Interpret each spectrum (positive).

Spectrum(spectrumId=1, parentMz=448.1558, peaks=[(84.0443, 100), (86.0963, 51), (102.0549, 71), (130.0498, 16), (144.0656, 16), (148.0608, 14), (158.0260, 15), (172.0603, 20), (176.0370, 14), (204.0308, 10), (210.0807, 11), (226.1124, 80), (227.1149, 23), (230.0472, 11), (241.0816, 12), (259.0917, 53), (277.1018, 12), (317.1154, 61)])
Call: By mass alone: 172.0603 C7H10NO4+, 148.0608 C5H10NO4+, 144.0656 C6H10NO3+, 130.0498 C5H8NO3+, 102.0549 C4H8NO2+, 86.0963 C5H12N+, 84.0443 C4H6NO+. Possible markers: 86.0963 (leucine or isoleucine immonium), 84.0443 (glutamate or glutamine fragment). No formula scored well. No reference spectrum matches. tR 1.1 min.

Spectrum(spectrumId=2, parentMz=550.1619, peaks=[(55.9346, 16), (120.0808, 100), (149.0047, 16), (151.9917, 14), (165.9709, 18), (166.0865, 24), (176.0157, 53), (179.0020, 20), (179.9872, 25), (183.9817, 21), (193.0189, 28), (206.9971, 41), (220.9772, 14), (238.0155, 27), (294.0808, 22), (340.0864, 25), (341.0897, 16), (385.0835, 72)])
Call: By mass alone: 166.0865 C9H12NO2+, 120.0808 C8H10N+. Possible markers: 120.0808 (phenylalanine immonium). No formula scored well. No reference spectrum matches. tR 1.4 min.

Spectrum(spectrumId=3, precursorCharge="1+", parentMz=367.1493, peaks=[(70.0651, 44, "C4H8N+"), (118.0651, 35, "C8H8N+"), (130.0650, 48, "C9H8N+"), (132.0808, 25, "C9H10N+"), (144.0805, 57, "C10H10N+"), (146.0600, 100, "C9H8NO+"), (156.0809, 47, "C11H10N+"), (168.0809, 26, "C12H10N+"), (170.0603, 18, "C11H8NO+"), (183.0913, 15, "C12H11N2+"), (188.0706, 62, "C11H10NO2+"), (213.1234, 15, "C10H17N2O3+"), (229.0967, 77, "C13H13N2O2+"), (258.1132, 16, "C15H16NO3+"), (276.1226, 18, "C15H18NO4+ (C2H5NO3 lost)"), (331.1290, 22, "C17H19N2O5+ (2 H2O lost)"), (332.1127, 42, "C17H18NO6+ (H2O + NH3 lost)"), (349.1392, 63, "C17H21N2O6+ (H2O lost)")])
Call: Tentatively 1-beta-D-Glucopyranosyl-L-tryptophan, NC(Cc1cn(C2OC(CO)C(O)C(O)C2O)c2ccccc12)C(=O)O (C17H22N2O7, [M+H]+). Likely class: Nucleoside and nucleotide analogues. Confidence 0.67. tR 2.9 min.
Ranked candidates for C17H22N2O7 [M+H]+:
  1-beta-D-Glucopyranosyl-L-tryptophan, NC(Cc1cn(C2OC(CO)C(O)C(O)C2O)c2ccccc12)C(=O)O: 0.67
  Tryptophan 2-C-mannoside, NC(Cc1c(C2OC(CO)C(O)C(O)C2O)[nH]c2ccccc12)C(=O)O: 0.09
  other: 0.24

Spectrum(spectrumId=4, precursorCharge="1+", parentMz=464.2627, peaks=[(70.0651, 100, "C4H8N+"), (71.0493, 8, "C4H7O+"), (84.0807, 19, "C5H10N+"), (86.0964, 17, "C5H12N+"), (88.0867, 11, "C3H10N3+"), (110.0714, 9, "C5H8N3+"), (112.0868, 20, "C5H10N3+"), (115.0863, 7, "C5H11N2O+"), (120.0809, 16, "C8H10N+"), (127.0864, 6, "C6H11N2O+"), (129.1026, 11, "C6H13N2O+"), (134.9601, 6), (149.0816, 7), (152.0808, 9), (197.9013, 8), (272.1338, 8), (395.2178, 7), (464.2606, 89, "precursor")])
Call: Ion C21H34N7O5+, likely [M+H]+ of C21H33N7O5; structure open. Likely class: Polypeptides. Confidence 0.84. tR 3.0 min.

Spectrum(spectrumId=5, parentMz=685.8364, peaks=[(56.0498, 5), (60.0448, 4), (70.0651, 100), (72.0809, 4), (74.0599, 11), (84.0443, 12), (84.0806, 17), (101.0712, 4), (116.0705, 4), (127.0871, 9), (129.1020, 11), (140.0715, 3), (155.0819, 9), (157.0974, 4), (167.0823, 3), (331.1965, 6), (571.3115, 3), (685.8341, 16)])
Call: By mass alone: 155.0819 C7H11N2O2+, 129.1020 C6H13N2O+, 84.0806 C5H10N+, 84.0443 C4H6NO+, 74.0599 C3H8NO+, 70.0651 C4H8N+, 56.0498 C3H6N+. Possible markers: 84.0806 (lysine or pipecolate immonium), 70.0651 (proline immonium). No formula scored well. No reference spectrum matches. tR 3.2 min.

Spectrum(spectrumId=6, precursorCharge="1+", parentMz=681.3082, peaks=[(56.0496, 5, "C3H6N+"), (60.0446, 5, "C2H6NO+"), (70.0651, 10, "C4H8N+"), (84.0443, 16, "C4H6NO+"), (84.0807, 79, "C5H10N+"), (86.0964, 2), (101.1072, 2), (102.0549, 16, "C4H8NO2+"), (120.0808, 11, "C8H10N+"), (129.1021, 100, "C6H13N2O+"), (240.1338, 11, "C11H18N3O3+"), (295.1309, 2), (369.1794, 2), (387.1872, 5), (423.2227, 3), (516.2438, 4), (534.2523, 7), (681.3076, 28, "precursor")])
Call: Ion formula probably C28H46N6NaO12+. This ion alone may not settle the call. Confidence 0.56. tR 3.4 min.

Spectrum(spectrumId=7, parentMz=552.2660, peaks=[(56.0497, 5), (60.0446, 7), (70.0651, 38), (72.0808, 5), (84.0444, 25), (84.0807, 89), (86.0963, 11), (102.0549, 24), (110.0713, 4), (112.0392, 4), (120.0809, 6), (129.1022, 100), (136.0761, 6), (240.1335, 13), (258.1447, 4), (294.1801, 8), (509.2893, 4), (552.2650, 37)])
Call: By mass alone: 136.0761 C8H10NO+, 129.1022 C6H13N2O+, 120.0809 C8H10N+, 102.0549 C4H8NO2+, 86.0963 C5H12N+, 84.0807 C5H10N+, 84.0444 C4H6NO+, 70.0651 C4H8N+, 60.0446 C2H6NO+. Possible markers: 84.0807 (lysine or pipecolate immonium), 84.0444 (glutamate or glutamine fragment), 70.0651 (proline immonium). Tentative formulas, best first: C25H38N5O9+ (92% of fragment height). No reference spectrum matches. tR 3.5 min.

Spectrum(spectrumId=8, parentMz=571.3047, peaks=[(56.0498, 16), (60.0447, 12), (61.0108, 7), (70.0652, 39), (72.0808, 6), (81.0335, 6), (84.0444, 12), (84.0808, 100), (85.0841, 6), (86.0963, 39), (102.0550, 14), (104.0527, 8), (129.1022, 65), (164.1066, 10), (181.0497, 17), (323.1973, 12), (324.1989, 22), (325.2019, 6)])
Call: By mass alone: 164.1066 C10H14NO+, 129.1022 C6H13N2O+, 102.0550 C4H8NO2+, 86.0963 C5H12N+, 84.0808 C5H10N+, 84.0444 C4H6NO+, 81.0335 C5H5O+, 72.0808 C4H10N+, 70.0652 C4H8N+, 60.0447 C2H6NO+, 56.0498 C3H6N+. Possible markers: 86.0963 (leucine or isoleucine immonium), 84.0808 (lysine or pipecolate immonium), 70.0652 (proline immonium). Tentative formulas, best first: C28H47N2O8S+ (91% of fragment height). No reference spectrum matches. tR 3.6 min.

Spectrum(spectrumId=9, precursorCharge="1+", parentMz=395.1751, peaks=[(70.0653, 4), (79.0544, 4, "C6H7+"), (100.0391, 7, "C4H6NO2+"), (106.0652, 100, "C7H8N+"), (128.0530, 36, "C6H10NS+"), (147.0914, 4), (151.0868, 6, "C8H11N2O+"), (160.0425, 5, "C6H10NO2S+"), (174.0585, 50, "C7H12NO2S+"), (175.0871, 7, "C10H11N2O+"), (177.1024, 24, "C10H13N2O+"), (189.0693, 6), (191.0848, 44), (204.1129, 5, "C11H14N3O+"), (205.0964, 8, "C11H13N2O2+"), (307.1106, 5, "C15H19N2O3S+ (C3H8N2O lost)"), (324.1369, 27, "C15H22N3O3S+ (C3H5NO lost)"), (395.1744, 30, "precursor")])
Call: Ion C18H27N4O4S+, likely [M+H]+ of C18H26N4O4S; structure open. Likely class: Carboxylic acids and derivatives. Confidence 0.90. tR 3.8 min.
Ranked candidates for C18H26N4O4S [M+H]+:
  CC(N)C(=O)NC(C(=O)NCC1NC(C(=O)O)C(C)(C)S1)c1ccccc1 (in silico): 0.19
  other: 0.81

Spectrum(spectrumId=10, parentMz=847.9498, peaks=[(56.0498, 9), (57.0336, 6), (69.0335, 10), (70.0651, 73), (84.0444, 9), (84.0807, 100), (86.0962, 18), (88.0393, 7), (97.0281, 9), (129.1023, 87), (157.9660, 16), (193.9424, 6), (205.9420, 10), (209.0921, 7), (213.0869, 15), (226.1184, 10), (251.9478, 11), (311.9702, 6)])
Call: By mass alone: 129.1023 C6H13N2O+, 97.0281 C5H5O2+, 88.0393 C3H6NO2+, 86.0962 C5H12N+, 84.0807 C5H10N+, 84.0444 C4H6NO+, 70.0651 C4H8N+, 69.0335 C4H5O+, 57.0336 C3H5O+, 56.0498 C3H6N+. Possible markers: 86.0962 (leucine or isoleucine immonium), 84.0807 (lysine or pipecolate immonium), 70.0651 (proline immonium). No formula scored well. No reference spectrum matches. tR 3.8 min.

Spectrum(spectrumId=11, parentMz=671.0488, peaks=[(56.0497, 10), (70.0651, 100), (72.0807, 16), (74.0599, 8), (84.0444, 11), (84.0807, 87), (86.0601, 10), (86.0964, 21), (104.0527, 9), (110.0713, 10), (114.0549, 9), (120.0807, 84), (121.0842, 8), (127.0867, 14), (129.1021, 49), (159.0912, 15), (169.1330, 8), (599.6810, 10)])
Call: By mass alone: 159.0912 C10H11N2+, 129.1021 C6H13N2O+, 127.0867 C6H11N2O+, 120.0807 C8H10N+, 114.0549 C5H8NO2+, 110.0713 C5H8N3+, 86.0964 C5H12N+, 86.0601 C4H8NO+, 84.0807 C5H10N+, 84.0444 C4H6NO+, 74.0599 C3H8NO+, 72.0807 C4H10N+, 70.0651 C4H8N+, 56.0497 C3H6N+. Possible markers: 159.0912 (tryptophan immonium), 120.0807 (phenylalanine immonium), 86.0964 (leucine or isoleucine immonium). No formula scored well. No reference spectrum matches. tR 4.2 min.

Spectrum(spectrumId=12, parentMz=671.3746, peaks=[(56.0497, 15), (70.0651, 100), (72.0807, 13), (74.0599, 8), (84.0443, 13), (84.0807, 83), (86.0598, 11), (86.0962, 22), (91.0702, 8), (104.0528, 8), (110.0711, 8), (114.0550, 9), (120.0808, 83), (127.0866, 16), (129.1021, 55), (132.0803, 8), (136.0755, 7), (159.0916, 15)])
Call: By mass alone: 159.0916 C10H11N2+, 136.0755 C8H10NO+, 132.0803 C9H10N+, 129.1021 C6H13N2O+, 127.0866 C6H11N2O+, 120.0808 C8H10N+, 114.0550 C5H8NO2+, 110.0711 C5H8N3+, 86.0962 C5H12N+, 86.0598 C4H8NO+, 84.0807 C5H10N+, 84.0443 C4H6NO+, 74.0599 C3H8NO+, 72.0807 C4H10N+, 70.0651 C4H8N+, 56.0497 C3H6N+. Possible markers: 120.0808 (phenylalanine immonium), 86.0962 (leucine or isoleucine immonium), 84.0807 (lysine or pipecolate immonium). Tentative formulas, best first: C33H55N2O12+ (87% of fragment height). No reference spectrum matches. tR 4.2 min.

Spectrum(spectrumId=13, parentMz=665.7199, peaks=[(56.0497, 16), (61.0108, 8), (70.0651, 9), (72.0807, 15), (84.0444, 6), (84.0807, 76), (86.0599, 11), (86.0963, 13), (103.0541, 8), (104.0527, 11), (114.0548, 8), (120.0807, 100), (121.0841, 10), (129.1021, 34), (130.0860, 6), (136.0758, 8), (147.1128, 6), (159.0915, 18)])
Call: By mass alone: 159.0915 C10H11N2+, 147.1128 C6H15N2O2+, 136.0758 C8H10NO+, 130.0860 C6H12NO2+, 129.1021 C6H13N2O+, 120.0807 C8H10N+, 114.0548 C5H8NO2+, 103.0541 C8H7+, 86.0963 C5H12N+, 86.0599 C4H8NO+, 84.0807 C5H10N+, 84.0444 C4H6NO+, 72.0807 C4H10N+, 70.0651 C4H8N+, 56.0497 C3H6N+. Possible markers: 159.0915 (tryptophan immonium), 120.0807 (phenylalanine immonium), 84.0807 (lysine or pipecolate immonium). No formula scored well. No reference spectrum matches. tR 4.4 min.

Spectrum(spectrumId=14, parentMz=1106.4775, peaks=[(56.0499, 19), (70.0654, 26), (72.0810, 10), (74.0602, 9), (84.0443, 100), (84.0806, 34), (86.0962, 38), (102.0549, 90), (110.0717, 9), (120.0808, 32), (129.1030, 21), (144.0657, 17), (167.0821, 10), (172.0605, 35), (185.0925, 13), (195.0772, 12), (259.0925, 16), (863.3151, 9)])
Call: By mass alone: 172.0605 C7H10NO4+, 144.0657 C6H10NO3+, 120.0808 C8H10N+, 102.0549 C4H8NO2+, 86.0962 C5H12N+, 84.0806 C5H10N+, 84.0443 C4H6NO+, 74.0602 C3H8NO+, 72.0810 C4H10N+, 70.0654 C4H8N+, 56.0499 C3H6N+. Possible markers: 120.0808 (phenylalanine immonium), 86.0962 (leucine or isoleucine immonium), 84.0806 (lysine or pipecolate immonium). No formula scored well. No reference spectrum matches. tR 4.4 min.

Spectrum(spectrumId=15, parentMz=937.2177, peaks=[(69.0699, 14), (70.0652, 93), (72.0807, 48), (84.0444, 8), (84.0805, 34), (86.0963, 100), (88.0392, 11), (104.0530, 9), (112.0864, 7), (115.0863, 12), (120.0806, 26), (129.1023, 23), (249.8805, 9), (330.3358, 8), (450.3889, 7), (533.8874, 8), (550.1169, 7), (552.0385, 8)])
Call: By mass alone: 129.1023 C6H13N2O+, 120.0806 C8H10N+, 115.0863 C5H11N2O+, 112.0864 C5H10N3+, 88.0392 C3H6NO2+, 86.0963 C5H12N+, 84.0805 C5H10N+, 84.0444 C4H6NO+, 72.0807 C4H10N+, 70.0652 C4H8N+, 69.0699 C5H9+. Possible markers: 120.0806 (phenylalanine immonium), 86.0963 (leucine or isoleucine immonium), 84.0805 (lysine or pipecolate immonium). No formula scored well. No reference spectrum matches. tR 4.5 min.

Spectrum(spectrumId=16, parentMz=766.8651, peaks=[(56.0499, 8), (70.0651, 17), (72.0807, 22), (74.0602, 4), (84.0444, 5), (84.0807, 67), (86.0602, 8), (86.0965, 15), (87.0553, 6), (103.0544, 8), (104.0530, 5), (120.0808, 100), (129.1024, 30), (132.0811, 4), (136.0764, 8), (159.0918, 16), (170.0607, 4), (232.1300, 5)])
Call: By mass alone: 159.0918 C10H11N2+, 129.1024 C6H13N2O+, 120.0808 C8H10N+, 103.0544 C8H7+, 87.0553 C3H7N2O+, 86.0965 C5H12N+, 86.0602 C4H8NO+, 84.0807 C5H10N+, 72.0807 C4H10N+, 70.0651 C4H8N+, 56.0499 C3H6N+. Possible markers: 159.0918 (tryptophan immonium), 120.0808 (phenylalanine immonium), 84.0807 (lysine or pipecolate immonium). No formula scored well. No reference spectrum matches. tR 4.5 min.

Spectrum(spectrumId=17, parentMz=304.1576, peaks=[(56.0498, 13, "C3H6N+"), (58.9953, 10, "C2H3S+"), (67.0544, 9, "C5H7+"), (69.0700, 12, "C5H9+"), (76.0216, 7, "C2H6NS+"), (79.0543, 8, "C6H7+"), (81.0700, 10, "C6H9+"), (86.9899, 12, "C3H3OS+"), (87.0262, 8, "C4H7S+"), (93.0699, 8, "C7H9+"), (95.0858, 10, "C7H11+"), (97.0108, 13, "C5H5S+"), (182.1543, 22, "C11H20NO+"), (223.1161, 7), (240.1424, 26, "C13H22NOS+ (CH2O2 + H2O lost)"), (258.1530, 22, "C13H24NO2S+ (CH2O2 lost)"), (286.1483, 26), (304.1573, 100, "precursor")])
Call: Ion C14H26NO4S+, likely [M+H]+ of C14H25NO4S; structure open. Likely class: Carboxylic acids and derivatives. Confidence 0.81. tR 4.7 min.
Ranked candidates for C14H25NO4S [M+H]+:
  O=C(O)CCCCCCCCCC1NC(C(=O)O)CS1 (in silico): 0.20
  other: 0.80

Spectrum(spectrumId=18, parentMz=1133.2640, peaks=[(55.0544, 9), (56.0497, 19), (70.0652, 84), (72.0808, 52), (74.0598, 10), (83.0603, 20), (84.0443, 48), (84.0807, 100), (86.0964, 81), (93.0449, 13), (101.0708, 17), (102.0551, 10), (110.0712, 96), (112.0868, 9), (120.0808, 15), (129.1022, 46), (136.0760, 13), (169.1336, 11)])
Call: By mass alone: 169.1336 C9H17N2O+, 136.0760 C8H10NO+, 129.1022 C6H13N2O+, 120.0808 C8H10N+, 112.0868 C5H10N3+, 110.0712 C5H8N3+, 102.0551 C4H8NO2+, 101.0708 C4H9N2O+, 93.0449 C5H5N2+, 86.0964 C5H12N+, 84.0807 C5H10N+, 84.0443 C4H6NO+, 83.0603 C4H7N2+, 74.0598 C3H8NO+, 72.0808 C4H10N+, 70.0652 C4H8N+, 56.0497 C3H6N+, 55.0544 C4H7+. Possible markers: 120.0808 (phenylalanine immonium), 110.0712 (histidine immonium), 86.0964 (leucine or isoleucine immonium). No formula scored well. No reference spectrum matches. tR 4.8 min.

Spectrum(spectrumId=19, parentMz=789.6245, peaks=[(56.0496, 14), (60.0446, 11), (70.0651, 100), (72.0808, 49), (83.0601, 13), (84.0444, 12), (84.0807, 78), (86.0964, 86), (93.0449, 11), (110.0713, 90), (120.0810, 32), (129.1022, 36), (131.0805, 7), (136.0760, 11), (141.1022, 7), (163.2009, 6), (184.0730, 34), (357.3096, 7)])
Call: By mass alone: 141.1022 C7H13N2O+, 136.0760 C8H10NO+, 129.1022 C6H13N2O+, 120.0810 C8H10N+, 110.0713 C5H8N3+, 93.0449 C5H5N2+, 86.0964 C5H12N+, 84.0807 C5H10N+, 84.0444 C4H6NO+, 83.0601 C4H7N2+, 72.0808 C4H10N+, 70.0651 C4H8N+, 60.0446 C2H6NO+, 56.0496 C3H6N+. Possible markers: 120.0810 (phenylalanine immonium), 110.0713 (histidine immonium), 84.0807 (lysine or pipecolate immonium). No formula scored well. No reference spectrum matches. tR 4.8 min.

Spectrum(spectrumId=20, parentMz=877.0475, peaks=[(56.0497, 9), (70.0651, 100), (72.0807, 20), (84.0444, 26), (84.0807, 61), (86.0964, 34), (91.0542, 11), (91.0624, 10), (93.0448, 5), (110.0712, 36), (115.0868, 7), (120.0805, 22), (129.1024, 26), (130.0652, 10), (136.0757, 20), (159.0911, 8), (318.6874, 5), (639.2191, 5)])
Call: By mass alone: 159.0911 C10H11N2+, 136.0757 C8H10NO+, 130.0652 C9H8N+, 129.1024 C6H13N2O+, 120.0805 C8H10N+, 115.0868 C5H11N2O+, 110.0712 C5H8N3+, 93.0448 C5H5N2+, 91.0542 C7H7+, 86.0964 C5H12N+, 84.0807 C5H10N+, 84.0444 C4H6NO+, 72.0807 C4H10N+, 70.0651 C4H8N+, 56.0497 C3H6N+. Possible markers: 136.0757 (tyrosine immonium), 120.0805 (phenylalanine immonium), 110.0712 (histidine immonium). No formula scored well. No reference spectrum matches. tR 4.9 min.

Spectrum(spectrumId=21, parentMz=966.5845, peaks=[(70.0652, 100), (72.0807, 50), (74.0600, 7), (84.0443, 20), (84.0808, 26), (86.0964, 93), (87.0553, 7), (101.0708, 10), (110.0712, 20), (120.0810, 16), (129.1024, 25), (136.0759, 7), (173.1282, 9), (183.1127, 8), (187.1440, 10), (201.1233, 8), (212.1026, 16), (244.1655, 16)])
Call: By mass alone: 173.1282 C8H17N2O2+, 136.0759 C8H10NO+, 129.1024 C6H13N2O+, 120.0810 C8H10N+, 110.0712 C5H8N3+, 101.0708 C4H9N2O+, 87.0553 C3H7N2O+, 86.0964 C5H12N+, 84.0808 C5H10N+, 84.0443 C4H6NO+, 74.0600 C3H8NO+, 72.0807 C4H10N+, 70.0652 C4H8N+. Possible markers: 120.0810 (phenylalanine immonium), 110.0712 (histidine immonium), 86.0964 (leucine or isoleucine immonium). No formula scored well. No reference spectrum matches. tR 4.9 min.

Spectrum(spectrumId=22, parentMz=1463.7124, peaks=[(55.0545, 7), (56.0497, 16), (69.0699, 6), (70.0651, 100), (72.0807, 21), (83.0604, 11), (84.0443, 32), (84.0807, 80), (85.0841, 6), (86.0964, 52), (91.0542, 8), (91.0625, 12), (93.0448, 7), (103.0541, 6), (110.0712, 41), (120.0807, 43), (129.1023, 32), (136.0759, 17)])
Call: By mass alone: 136.0759 C8H10NO+, 129.1023 C6H13N2O+, 120.0807 C8H10N+, 110.0712 C5H8N3+, 103.0541 C8H7+, 93.0448 C5H5N2+, 91.0542 C7H7+, 86.0964 C5H12N+, 84.0807 C5H10N+, 84.0443 C4H6NO+, 83.0604 C4H7N2+, 72.0807 C4H10N+, 70.0651 C4H8N+, 69.0699 C5H9+, 56.0497 C3H6N+, 55.0545 C4H7+. Possible markers: 136.0759 (tyrosine immonium), 120.0807 (phenylalanine immonium), 110.0712 (histidine immonium). No formula scored well. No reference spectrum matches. tR 4.9 min.

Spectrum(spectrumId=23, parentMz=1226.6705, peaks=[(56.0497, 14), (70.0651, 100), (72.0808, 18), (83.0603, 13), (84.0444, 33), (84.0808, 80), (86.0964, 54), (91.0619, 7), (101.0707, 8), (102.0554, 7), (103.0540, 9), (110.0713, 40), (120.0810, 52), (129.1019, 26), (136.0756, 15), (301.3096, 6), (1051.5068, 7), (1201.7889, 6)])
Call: By mass alone: 136.0756 C8H10NO+, 129.1019 C6H13N2O+, 120.0810 C8H10N+, 110.0713 C5H8N3+, 103.0540 C8H7+, 102.0554 C4H8NO2+, 101.0707 C4H9N2O+, 86.0964 C5H12N+, 84.0808 C5H10N+, 84.0444 C4H6NO+, 83.0603 C4H7N2+, 72.0808 C4H10N+, 70.0651 C4H8N+, 56.0497 C3H6N+. Possible markers: 120.0810 (phenylalanine immonium), 110.0713 (histidine immonium), 86.0964 (leucine or isoleucine immonium). No formula scored well. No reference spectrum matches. tR 4.9 min.

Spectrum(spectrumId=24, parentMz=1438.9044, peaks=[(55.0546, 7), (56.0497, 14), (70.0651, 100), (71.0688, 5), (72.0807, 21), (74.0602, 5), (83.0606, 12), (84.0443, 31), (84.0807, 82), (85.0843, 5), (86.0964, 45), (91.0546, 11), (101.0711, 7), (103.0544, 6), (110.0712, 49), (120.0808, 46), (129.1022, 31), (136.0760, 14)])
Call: By mass alone: 136.0760 C8H10NO+, 129.1022 C6H13N2O+, 120.0808 C8H10N+, 110.0712 C5H8N3+, 103.0544 C8H7+, 101.0711 C4H9N2O+, 91.0546 C7H7+, 86.0964 C5H12N+, 84.0807 C5H10N+, 84.0443 C4H6NO+, 83.0606 C4H7N2+, 72.0807 C4H10N+, 70.0651 C4H8N+, 56.0497 C3H6N+, 55.0546 C4H7+. Possible markers: 120.0808 (phenylalanine immonium), 110.0712 (histidine immonium), 86.0964 (leucine or isoleucine immonium). No formula scored well. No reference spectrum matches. tR 5.0 min.

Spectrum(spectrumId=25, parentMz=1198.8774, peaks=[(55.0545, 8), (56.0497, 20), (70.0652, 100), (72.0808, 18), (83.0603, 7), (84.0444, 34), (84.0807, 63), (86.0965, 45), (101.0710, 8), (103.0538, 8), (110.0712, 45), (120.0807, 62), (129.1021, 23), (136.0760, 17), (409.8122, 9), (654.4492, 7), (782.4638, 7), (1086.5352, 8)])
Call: By mass alone: 136.0760 C8H10NO+, 129.1021 C6H13N2O+, 120.0807 C8H10N+, 110.0712 C5H8N3+, 103.0538 C8H7+, 101.0710 C4H9N2O+, 86.0965 C5H12N+, 84.0807 C5H10N+, 84.0444 C4H6NO+, 83.0603 C4H7N2+, 72.0808 C4H10N+, 70.0652 C4H8N+, 56.0497 C3H6N+, 55.0545 C4H7+. Possible markers: 136.0760 (tyrosine immonium), 120.0807 (phenylalanine immonium), 110.0712 (histidine immonium). No formula scored well. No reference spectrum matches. tR 5.0 min.

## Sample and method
Species: Mus musculus
Instrument: Q Exactive
Extract: 70% methanol
Material: ileum
Study: BAAT knockout mouse metabolome
